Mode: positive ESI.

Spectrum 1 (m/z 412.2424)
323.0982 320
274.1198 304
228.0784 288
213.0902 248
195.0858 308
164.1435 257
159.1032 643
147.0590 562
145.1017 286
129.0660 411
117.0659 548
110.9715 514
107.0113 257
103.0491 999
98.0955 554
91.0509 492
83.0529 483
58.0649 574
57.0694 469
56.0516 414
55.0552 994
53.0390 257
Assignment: Low-mass fragments fit 164.1435 C11H18N+, 98.0955 C6H12N+, 58.0649 C3H8N+, 57.0694 C4H9+, 55.0552 C4H7+, 53.0390 C4H5+. It comes off at 1.7 min.

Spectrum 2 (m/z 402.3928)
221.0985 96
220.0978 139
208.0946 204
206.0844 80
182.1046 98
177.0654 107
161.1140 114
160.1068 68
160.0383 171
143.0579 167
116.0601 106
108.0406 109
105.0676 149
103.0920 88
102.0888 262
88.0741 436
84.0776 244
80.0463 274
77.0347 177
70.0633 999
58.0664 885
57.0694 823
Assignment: Low-mass fragments fit 88.0741 C4H10NO+, 70.0633 C4H8N+, 58.0664 C3H8N+, 57.0694 C4H9+. Formula candidates: C24H52NO3+, score 0.49. It comes off at 3.0 min.

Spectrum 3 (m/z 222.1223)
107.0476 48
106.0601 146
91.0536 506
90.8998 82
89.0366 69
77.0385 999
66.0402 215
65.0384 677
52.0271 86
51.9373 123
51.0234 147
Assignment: Ion formula probably C11H16N3O2+. This ion alone may not settle the call. It comes off at 0.7 min.
Peaks:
- m/z 51.0234 C4H3+ loss of C7H13N3O2
- m/z 65.0384 C5H5+ loss of C6H11N3O2
- m/z 77.0385 C6H5+ loss of C5H11N3O2
- m/z 89.0366 C7H5+ loss of C4H11N3O2
- m/z 91.0536 C7H7+ loss of C4H9N3O2

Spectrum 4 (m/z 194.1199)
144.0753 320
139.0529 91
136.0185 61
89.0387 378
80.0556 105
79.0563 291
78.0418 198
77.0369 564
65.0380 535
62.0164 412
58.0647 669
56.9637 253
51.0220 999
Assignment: Low-mass fragments fit 58.0647 C3H8N+. Formula candidates: C8H20NO2S+, score 0.44. It comes off at 1.0 min.

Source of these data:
Species: Antarctic bacteria
Mass spectrometer: Agilent QTOF
This injection: treatment: sodium nitroprusside (SNP); medium: ISP4
Project: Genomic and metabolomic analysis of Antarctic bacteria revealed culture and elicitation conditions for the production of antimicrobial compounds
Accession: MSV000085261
